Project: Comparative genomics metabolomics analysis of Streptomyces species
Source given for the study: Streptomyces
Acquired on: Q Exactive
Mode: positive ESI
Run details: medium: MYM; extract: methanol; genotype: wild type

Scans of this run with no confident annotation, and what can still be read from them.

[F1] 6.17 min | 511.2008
# S, >33%
239.1002 [C9H16N2NaO4+] / 267.0952 [C10H16N2NaO5+]
# M, 8-33%
180.0631 [C7H11NNaO3+]
# W, <8%
138.0538 / 163.0845
Annotation?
Ion formula probably C20H32N4NaO10+. Confidence 0.56.

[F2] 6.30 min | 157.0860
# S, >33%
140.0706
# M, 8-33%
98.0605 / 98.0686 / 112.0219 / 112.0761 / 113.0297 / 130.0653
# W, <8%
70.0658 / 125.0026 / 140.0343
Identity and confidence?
Ion formula probably C8H13O3+. Another ion of the same compound would help confirm this. Much of the strong signal is not assigned to this ion.

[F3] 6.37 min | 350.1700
# S, >33%
70.0658 [C4H8N+] / 136.0757 [C8H10NO+] / 187.1077 [C8H15N2O3+ loss of C9H9NO2]
# M, 8-33%
233.1286 [C13H17N2O2+ loss of C4H7NO3] / 261.1236 [C14H17N2O3+ loss of C3H7NO2] / 350.1714 [C17H24N3O5+ (precursor)]
# W, <8%
91.0547 / 119.0493 [C8H7O+] / 173.1281 [C8H17N2O2+ loss of C9H7NO3] / 279.0707
Identity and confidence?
[M+H]+ of C17H23N3O5; a weak lead is Tyr-Pro-Ala, CC(NC(=O)C1CCCN1C(=O)C(N)Cc1ccc(O)cc1)C(=O)O or something close to it. Confidence 0.64.
Ranked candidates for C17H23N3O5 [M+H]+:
Tyr-Pro-Ala, CC(NC(=O)C1CCCN1C(=O)C(N)Cc1ccc(O)cc1)C(=O)O 0.64
not listed 0.36

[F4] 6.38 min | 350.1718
# S, >33%
70.0658 [C4H8N+] / 136.0758 [C8H10NO+] / 187.1077 [C8H15N2O3+ loss of C9H9NO2]
# M, 8-33%
173.1287 [C8H17N2O2+ loss of C9H7NO3] / 233.1286 [C13H17N2O2+ loss of C4H7NO3] / 261.1231 [C14H17N2O3+ loss of C3H7NO2] / 350.1713 [C17H24N3O5+ (precursor)]
# W, <8%
91.0546 [C7H7+] / 119.0493 / 276.0743
Annotation?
[M+H]+ of C17H23N3O5; a weak lead is Tyr-Pro-Ala, CC(NC(=O)C1CCCN1C(=O)C(N)Cc1ccc(O)cc1)C(=O)O or something close to it. Confidence 0.64.
Ranked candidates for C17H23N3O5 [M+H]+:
Tyr-Pro-Ala, CC(NC(=O)C1CCCN1C(=O)C(N)Cc1ccc(O)cc1)C(=O)O 0.64
not listed 0.36

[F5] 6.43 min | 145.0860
# S, >33%
85.0653 [C5H9O+ loss of C2H4O2] / 99.0445 [C5H7O2+ loss of C2H6O] / 99.0809 [C6H11O+ loss of CH2O2] / 122.0194
# M, 8-33%
71.0498 [C4H7O+ loss of C3H6O2] / 81.0705 [C6H9+ loss of CH2O2 + H2O] / 86.0606 / 89.0239 [C3H5O3+ loss of C4H8] / 121.9664 / 127.0392
Which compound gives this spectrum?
Likely formula C7H12O3 ([M+H]+, ion C7H13O3+). Confidence 0.86.
Ranked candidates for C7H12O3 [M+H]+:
Ethyl levulinate, CCOC(=O)CCC(C)=O 0.33
not listed 0.67

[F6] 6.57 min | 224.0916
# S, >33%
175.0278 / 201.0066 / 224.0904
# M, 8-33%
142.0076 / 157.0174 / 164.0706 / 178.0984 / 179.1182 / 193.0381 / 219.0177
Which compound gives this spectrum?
Losses from the precursor: C2H4O2 to 164.0706.

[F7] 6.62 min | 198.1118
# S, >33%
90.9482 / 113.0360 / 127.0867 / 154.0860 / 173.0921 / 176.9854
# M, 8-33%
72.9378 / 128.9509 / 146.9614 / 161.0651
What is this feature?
Ion formula C10H16NO3+; adduct and structure open. A better scan would help confirm this. Much of the strong signal is not assigned to this ion.

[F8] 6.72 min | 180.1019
# S, >33%
95.0860 [C7H11+ loss of C3H3NO2] / 105.0702 [C8H9+ loss of C2H5NO2] / 122.0603 [C7H8NO+ loss of C3H6O] / 122.0968 [C8H12N+ loss of C2H2O2] / 123.0806 [C8H11O+ loss of C2H3NO] / 136.0758 [C8H10NO+ loss of C2H4O] / 140.1073 / 154.0863 [C8H12NO2+ loss of C2H2] / 164.0703 [C9H10NO2+ loss of CH4] / 168.0291
Best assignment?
Likely formula C10H13NO2 ([M+H]+, ion C10H14NO2+). Confidence 0.83.
Ranked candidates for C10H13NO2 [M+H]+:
XMC, CNC(=O)Oc1cc(C)cc(C)c1 0.17
Xylylcarb, CNC(=O)Oc1ccc(C)c(C)c1 0.03
not listed 0.80

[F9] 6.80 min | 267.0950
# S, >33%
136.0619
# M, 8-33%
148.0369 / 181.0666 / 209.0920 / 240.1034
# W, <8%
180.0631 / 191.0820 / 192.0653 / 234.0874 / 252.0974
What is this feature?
Ion formula C10H16N2NaO5+; adduct and structure open. Another ion of the same compound would help confirm this.

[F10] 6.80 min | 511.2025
# S, >33%
239.1001 [C9H16N2NaO4+] / 267.0950 [C10H16N2NaO5+]
# M, 8-33%
180.0631 [C7H11NNaO3+]
# W, <8%
97.0827 / 117.9609 / 138.0532 [C5H9NNaO2+]
What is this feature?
Ion formula probably C20H32N4NaO10+. Confidence 0.56.

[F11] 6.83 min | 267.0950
# S, >33%
136.0618
# M, 8-33%
148.0369 [C6H7NNaO2+ loss of C4H9NO3] / 181.0666 / 209.0920 [C10H13N2O3+ loss of H3NaO2] / 240.1034
# W, <8%
180.0630 [C7H11NNaO3+ loss of C3H5NO2] / 191.0813 [C10H11N2O2+ loss of H5NaO3] / 192.0654 [C10H10NO3+ loss of H6NNaO2] / 234.0872 / 252.0972
What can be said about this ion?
Likely formula C10H16N2O5 ([M+Na]+, ion C10H16N2NaO5+). Another ion of the same compound would help confirm this. Confidence 0.86.

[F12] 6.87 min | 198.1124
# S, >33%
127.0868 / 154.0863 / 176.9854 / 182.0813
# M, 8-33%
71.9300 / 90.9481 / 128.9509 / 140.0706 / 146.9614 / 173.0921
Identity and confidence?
Ion formula probably C10H16NO3+. Much of the strong signal is not assigned to this ion.

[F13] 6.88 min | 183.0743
# S, >33%
137.0709 [C7H9N2O+ loss of CH2O2] / 140.0682 / 147.0552 [C8H7N2O+ loss of 2 H2O] / 157.0172 / 165.0658 [C8H9N2O2+ loss of H2O] / 175.0278 / 183.0759 [C8H11N2O3+ (precursor)]
# M, 8-33%
138.0548 [C7H8NO2+ loss of CH3NO] / 139.0066 / 166.0494 [C8H8NO3+ loss of NH3]
Which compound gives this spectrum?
Likely formula C8H10N2O3 ([M+H]+, ion C8H11N2O3+). Confidence 0.85.

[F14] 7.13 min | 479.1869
# S, >33%
138.0549 [C7H8NO2+] / 204.0866 [C8H14NO5+]
# M, 8-33%
126.0551 [C6H8NO2+] / 144.0655 [C6H10NO3+] / 168.0655 [C8H10NO3+] / 186.0761 [C8H12NO4+]
# W, <8%
84.0450 [C4H6NO+] / 96.0448 [C5H6NO+] / 98.0604 [C5H8NO+] / 109.0286
What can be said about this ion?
Likely (NAG)(NAM)-None, CC(=O)NC1C(OC2C(CO)OC(O)C(NC(C)=O)C2OC(C)C(=O)O)OC(CO)C(O)C1O or a close isomer (C19H32N2O13, [M+H-H2O]+). Likely class: Organooxygen compounds. Confidence 0.82.
Ranked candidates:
(NAG)(NAM)-None, CC(=O)NC1C(OC2C(CO)OC(O)C(NC(C)=O)C2OC(C)C(=O)O)OC(CO)C(O)C1O as [M+H-H2O]+ 0.24
(NAG)(anNAM)-None, CC(=O)NC1C(OC2C3COC(O3)C(NC(C)=O)C2OC(C)C(=O)O)OC(CO)C(O)C1O as [M+H]+ 0.07
beta-MurNAc-(1->4)-GlcpNAc, CC(=O)NC1C(O)OC(CO)C(OC2OC(CO)C(O)C(OC(C)C(=O)O)C2NC(C)=O)C1O as [M+H-H2O]+ 0.07
CC(=O)NC1C(OC(=O)C(C)OC2C(O)C(CO)OC(O)C2NC(C)=O)OC(CO)C(O)C1O as [M+H-H2O]+ 0.03
not listed 0.59

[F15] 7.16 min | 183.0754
# S, >33%
137.0709 [C7H9N2O+ loss of CH2O2] / 147.0552 [C8H7N2O+ loss of 2 H2O] / 165.0658 [C8H9N2O2+ loss of H2O] / 183.0762 [C8H11N2O3+ (precursor)]
# M, 8-33%
119.0605 [C7H7N2+ loss of CH2O2 + H2O] / 138.0549 [C7H8NO2+ loss of CH3NO] / 140.0682 / 153.0658 [C7H9N2O2+ loss of CH2O]
# W, <8%
108.0685 / 166.0496 [C8H8NO3+ loss of NH3]
What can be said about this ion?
Likely formula C8H10N2O3 ([M+H]+, ion C8H11N2O3+). Confidence 0.86.

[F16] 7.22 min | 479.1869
# S, >33%
86.0970 [C5H12N+] / 116.0709 [C5H10NO2+] / 138.0550 [C7H8NO2+] / 229.1547 [C11H21N2O3+]
# M, 8-33%
126.0551 [C6H8NO2+] / 137.0460 / 139.0586 / 144.0654 [C6H10NO3+] / 168.0653 [C8H10NO3+] / 204.0867 [C8H14NO5+]
Identity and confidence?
Ion formula probably C19H31N2O12+. Confidence 0.81.

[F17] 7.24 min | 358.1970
# S, >33%
70.0658 [C4H8N+] / 245.1131 [C10H17N2O5+ loss of C6H11NO]
# M, 8-33%
86.0970 [C5H12N+] / 358.1958 [C16H28N3O6+ (precursor)]
# W, <8%
87.1003 / 98.0605 / 148.0603 [C5H10NO4+] / 183.1493 [C10H19N2O+ loss of C6H9NO5] / 211.1441 [C11H19N2O2+ loss of C5H9NO4] / 243.1535
What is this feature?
[M+H]+ of C16H27N3O6; a weak lead is Ile-Pro-Glu, CCC(C)C(N)C(=O)N1CCCC1C(=O)NC(CCC(=O)O)C(=O)O or something close to it. Confidence 0.53.
Ranked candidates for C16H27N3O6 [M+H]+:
Ile-Pro-Glu, CCC(C)C(N)C(=O)N1CCCC1C(=O)NC(CCC(=O)O)C(=O)O 0.13
Leu-Pro-Glu, CC(C)CC(N)C(=O)N1CCCC1C(=O)NC(CCC(=O)O)C(=O)O 0.10
not listed 0.77

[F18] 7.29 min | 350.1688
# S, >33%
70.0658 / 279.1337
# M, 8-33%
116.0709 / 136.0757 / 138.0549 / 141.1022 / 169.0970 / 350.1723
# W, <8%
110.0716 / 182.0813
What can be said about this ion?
Low-mass fragments fit 169.0970 C8H13N2O2+, 141.1022 C7H13N2O+, 138.0549 C7H8NO2+, 136.0757 C8H10NO+, 116.0709 C5H10NO2+, 110.0716 C5H8N3+.

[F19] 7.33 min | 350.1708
# S, >33%
70.0658 [C4H8N+] / 279.1338 [C14H19N2O4+ loss of C3H5NO]
# M, 8-33%
136.0757 [C8H10NO+] / 141.1022 [C7H13N2O+] / 169.0971 [C8H13N2O2+ loss of C9H11NO3] / 350.1711 [C17H24N3O5+ (precursor)]
# W, <8%
116.0708 [C5H10NO2+] / 165.0547 / 182.0811
Identity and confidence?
Likely Ala-Pro-Tyr, CC(N)C(=O)N1CCCC1C(=O)NC(Cc1ccc(O)cc1)C(=O)O or a close isomer (C17H23N3O5, [M+H]+). Confidence 0.74.
Ranked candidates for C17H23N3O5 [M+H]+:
Ala-Pro-Tyr, CC(N)C(=O)N1CCCC1C(=O)NC(Cc1ccc(O)cc1)C(=O)O 0.74
not listed 0.26

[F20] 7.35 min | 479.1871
# S, >33%
138.0550 [C7H8NO2+] / 139.0585
# M, 8-33%
126.0551 [C6H8NO2+] / 140.0600 / 144.0657 [C6H10NO3+] / 168.0656 [C8H10NO3+] / 186.0761 [C8H12NO4+] / 204.0869 [C8H14NO5+] / 205.0903 / 206.0914
Which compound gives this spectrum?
Likely (NAG)(NAM)-None, CC(=O)NC1C(OC2C(CO)OC(O)C(NC(C)=O)C2OC(C)C(=O)O)OC(CO)C(O)C1O or a close isomer (C19H32N2O13, [M+H-H2O]+). Likely class: Organooxygen compounds. Confidence 0.78.
Ranked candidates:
(NAG)(NAM)-None, CC(=O)NC1C(OC2C(CO)OC(O)C(NC(C)=O)C2OC(C)C(=O)O)OC(CO)C(O)C1O as [M+H-H2O]+ 0.07
(NAG)(anNAM)-None, CC(=O)NC1C(OC2C3COC(O3)C(NC(C)=O)C2OC(C)C(=O)O)OC(CO)C(O)C1O as [M+H]+ 0.04
not listed 0.89

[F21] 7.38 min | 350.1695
# S, >33%
70.0658 [C4H8N+] / 116.0709 [C5H10NO2+] / 136.0757 [C8H10NO+] / 207.1127 [C11H15N2O2+ loss of C6H9NO3]
# M, 8-33%
122.0714 [C6H8N3+] / 218.1037 / 279.1339 [C14H19N2O4+ loss of C3H5NO] / 291.1451
# W, <8%
110.0716 [C5H8N3+] / 141.1022 [C7H13N2O+]
Which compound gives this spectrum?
[M+H]+ of C17H23N3O5; a weak lead is Ala-Tyr-Pro, CC(N)C(=O)NC(Cc1ccc(O)cc1)C(=O)N1CCCC1C(=O)O or something close to it. Likely class: Carboxylic acids and derivatives. Confidence 0.70.
Ranked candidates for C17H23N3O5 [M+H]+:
Ala-Tyr-Pro, CC(N)C(=O)NC(Cc1ccc(O)cc1)C(=O)N1CCCC1C(=O)O 0.70
not listed 0.30

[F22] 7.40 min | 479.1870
# S, >33%
138.0550 [C7H8NO2+]
# M, 8-33%
70.0658 [C4H8N+] / 126.0550 [C6H8NO2+] / 139.0583 / 140.0607 / 144.0655 [C6H10NO3+] / 168.0656 [C8H10NO3+] / 186.0764 [C8H12NO4+] / 204.0866 [C8H14NO5+] / 206.0918
Identity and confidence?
Likely (NAG)(NAM)-None, CC(=O)NC1C(OC2C(CO)OC(O)C(NC(C)=O)C2OC(C)C(=O)O)OC(CO)C(O)C1O or a close isomer (C19H32N2O13, [M+H-H2O]+). Likely class: Organooxygen compounds. Confidence 0.76.
Ranked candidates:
(NAG)(NAM)-None, CC(=O)NC1C(OC2C(CO)OC(O)C(NC(C)=O)C2OC(C)C(=O)O)OC(CO)C(O)C1O as [M+H-H2O]+ 0.07
(NAG)(anNAM)-None, CC(=O)NC1C(OC2C3COC(O3)C(NC(C)=O)C2OC(C)C(=O)O)OC(CO)C(O)C1O as [M+H]+ 0.04
not listed 0.89

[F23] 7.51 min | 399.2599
# S, >33%
70.0658 [C4H8N+] / 86.0970 [C5H12N+] / 187.1077 [C8H15N2O3+] / 217.1182 [C9H17N2O4+ loss of C10H18N2O]
# M, 8-33%
112.0872 [C5H10N3+] / 155.0104 / 175.1189 [C6H15N4O2+] / 187.1438 [C9H19N2O2+] / 215.1390 [C10H19N2O3+ loss of C9H16N2O2] / 225.1710 [C11H21N4O+ loss of C8H14O4]
Identity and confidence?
Likely formula C19H34N4O5 ([M+H]+, ion C19H35N4O5+). Confidence 0.77.

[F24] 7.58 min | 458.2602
# S, >33%
70.0658 [C4H8N+] / 86.0970 [C5H12N+] / 458.2543
# M, 8-33%
72.0814 [C4H10N+] / 129.1024 [C6H13N2O+] / 141.1022 [C7H13N2O+] / 147.0764 [C5H11N2O3+] / 155.0815 [C7H11N2O2+] / 245.1128 [C10H17N2O5+] / 311.2079 [C15H27N4O3+ loss of C5H9NO4]
Best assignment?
Ion formula probably C20H36N5O7+. A better scan would help confirm this. Confidence 0.71.

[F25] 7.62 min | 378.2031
# S, >33%
70.0658 [C4H8N+] / 279.1337 [C14H19N2O4+ loss of C5H9NO]
# M, 8-33%
72.0814 [C4H10N+] / 116.0708 [C5H10NO2+] / 136.0757 [C8H10NO+] / 169.1335 [C9H17N2O+] / 197.1284 [C10H17N2O2+ loss of C9H11NO3]
# W, <8%
231.0971 [C9H15N2O5+ loss of C10H13N] / 235.1439 [C13H19N2O2+ loss of C6H9NO3] / 378.2053 [C19H28N3O5+ (precursor)]
Best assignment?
[M+H]+ of C19H27N3O5; a weak lead is Tyr-Val-Pro, CC(C)C(NC(=O)C(N)Cc1ccc(O)cc1)C(=O)N1CCCC1C(=O)O or something close to it. Likely class: Carboxylic acids and derivatives. A better scan would help confirm this. Confidence 0.50.
Ranked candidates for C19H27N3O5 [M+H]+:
Val-Tyr-Pro, CC(C)C(N)C(=O)NC(Cc1ccc(O)cc1)C(=O)N1CCCC1C(=O)O 0.22
Tyr-Val-Pro, CC(C)C(NC(=O)C(N)Cc1ccc(O)cc1)C(=O)N1CCCC1C(=O)O 0.16
not listed 0.62

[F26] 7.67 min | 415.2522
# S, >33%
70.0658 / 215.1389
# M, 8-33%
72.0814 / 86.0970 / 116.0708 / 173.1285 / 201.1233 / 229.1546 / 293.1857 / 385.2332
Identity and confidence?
Low-mass fragments fit 173.1285 C8H17N2O2+, 116.0708 C5H10NO2+, 86.0970 C5H12N+.

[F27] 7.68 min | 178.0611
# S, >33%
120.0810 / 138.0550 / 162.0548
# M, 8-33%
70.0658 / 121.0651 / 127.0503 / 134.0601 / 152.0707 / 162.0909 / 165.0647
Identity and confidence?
Low-mass fragments fit 121.0651 C8H9O+, 70.0658 C4H8N+. Possible markers: 70.0658 (proline immonium).

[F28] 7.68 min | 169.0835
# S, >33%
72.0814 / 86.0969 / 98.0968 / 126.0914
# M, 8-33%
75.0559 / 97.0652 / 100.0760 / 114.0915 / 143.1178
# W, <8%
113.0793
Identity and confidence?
Low-mass fragments fit 100.0760 C5H10NO+, 97.0652 C6H9O+, 75.0559 C2H7N2O+.

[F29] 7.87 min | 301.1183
# S, >33%
211.0865 [C13H11N2O+ loss of C3H6O3] / 283.1076 [C16H15N2O3+ loss of H2O]
# M, 8-33%
120.0810 [C8H10N+ loss of C8H7NO4] / 156.1383 / 185.0709 [C11H9N2O+ loss of C5H8O3] / 195.0917 [C13H11N2+ loss of C3H6O4] / 239.0814 [C14H11N2O2+ loss of C2H6O2] / 256.1161 / 265.0970 [C16H13N2O2+ loss of 2 H2O] / 301.1166 [C16H17N2O4+ (precursor)]
Which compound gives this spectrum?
[M+H]+ of C16H16N2O4; best candidate, uncertain: 3,4,5-trihydroxy-1-(9H-pyrido[3,4-b]indol-1-yl)pentan-1-one, O=C(CC(O)C(O)CO)c1nccc2c1[nH]c1ccccc12. Likely class: Harmala alkaloids. Confidence 0.61.
Ranked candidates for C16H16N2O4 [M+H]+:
3,4,5-trihydroxy-1-(9H-pyrido[3,4-b]indol-1-yl)pentan-1-one, O=C(CC(O)C(O)CO)c1nccc2c1[nH]c1ccccc12 0.61
3,4,5-trihydroxy-2-(9H-pyrido[3,4-b]indol-1-yl)pentanal, O=CC(c1nccc2c1[nH]c1ccccc12)C(O)C(O)CO 0.03
not listed 0.36

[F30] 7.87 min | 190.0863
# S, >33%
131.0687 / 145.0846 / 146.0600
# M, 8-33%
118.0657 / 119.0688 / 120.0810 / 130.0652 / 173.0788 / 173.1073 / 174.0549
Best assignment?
Likely formula C11H11NO2 ([M+H]+, ion C11H12NO2+). Much of the strong signal is not assigned to this ion.

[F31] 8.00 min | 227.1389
# S, >33%
70.0658 [C4H8N+ loss of C7H11NO3]
# M, 8-33%
72.0814 [C4H10N+ loss of C7H9NO3] / 84.0449 [C4H6NO+ loss of C7H13NO2] / 86.0969 [C5H12N+ loss of C6H7NO3] / 116.0708 [C5H10NO2+ loss of C6H9NO] / 183.1132 [C9H15N2O2+ loss of C2H4O] / 183.1490 [C10H19N2O+ loss of CO2] / 211.1432
# W, <8%
98.0604 [C5H8NO+ loss of C6H11NO2] / 118.0864 [C5H12NO2+ loss of C6H7NO]
Which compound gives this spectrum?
Likely formula C11H18N2O3 ([M+H]+, ion C11H19N2O3+). Confidence 0.84.

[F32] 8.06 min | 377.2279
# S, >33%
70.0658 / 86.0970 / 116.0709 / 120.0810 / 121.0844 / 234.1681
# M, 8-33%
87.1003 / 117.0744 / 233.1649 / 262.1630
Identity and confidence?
Ion formula probably C20H30N3O4+. The selected precursor is its M+1 isotope peak. Confidence 0.52.

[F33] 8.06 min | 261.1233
# S, >33%
70.0659 [C4H8N+ loss of C10H9NO3] / 116.0709 [C5H10NO2+ loss of C9H7NO] / 120.0810 [C8H10N+ loss of C6H7NO3]
# M, 8-33%
136.0758 [C8H10NO+ loss of C6H7NO2] / 245.1283
# W, <8%
86.0971 [C5H12N+ loss of C9H5NO3] / 136.0620 / 148.0615 / 217.0972 [C12H13N2O2+ loss of C2H4O] / 245.0923 [C13H13N2O3+ loss of CH4]
What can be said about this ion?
Likely cyclo(tyrosyl-prolyl), O=C1NC(Cc2ccc(O)cc2)C(=O)N2CCCC12 or a close isomer (C14H16N2O3, [M+H]+). Likely class: Carboxylic acids and derivatives. Confidence 0.71.
Ranked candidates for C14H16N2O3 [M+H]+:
cyclo(tyrosyl-prolyl), O=C1NC(Cc2ccc(O)cc2)C(=O)N2CCCC12 0.71
cyclo(-L-Phe-D-6-Hyp), O=C1C(Cc2ccccc2)N=C(O)C2(O)CCCN12 0.08
3S-hydroxylcyclo(S-Pro-S-Phe), O=C1NC(Cc2ccccc2)C(=O)N2C(O)CCC12 0.07
cyclo(Phe-4-Hyp), O=C1C(Cc2ccccc2)N=C(O)C2CC(O)CN12 0.04
not listed 0.10

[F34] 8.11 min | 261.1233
# S, >33%
70.0658 [C4H8N+ loss of C10H9NO3] / 135.0553 [C7H7N2O+ loss of C7H10O2]
# M, 8-33%
71.0691 / 107.0495 [C7H7O+ loss of C7H10N2O2] / 108.0528 / 116.0708 [C5H10NO2+ loss of C9H7NO] / 120.0810 [C8H10N+ loss of C6H7NO3] / 136.0757 [C8H10NO+ loss of C6H7NO2] / 137.0792 / 138.0818
Annotation?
Likely cyclo(tyrosyl-prolyl), O=C1NC(Cc2ccc(O)cc2)C(=O)N2CCCC12 or a close isomer (C14H16N2O3, [M+H]+). Likely class: Carboxylic acids and derivatives. Confidence 0.79.
Ranked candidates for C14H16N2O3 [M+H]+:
cyclo(tyrosyl-prolyl), O=C1NC(Cc2ccc(O)cc2)C(=O)N2CCCC12 0.79
O=C1NC2CCCN(C2=O)C1Cc1ccc(O)cc1 0.04
not listed 0.17
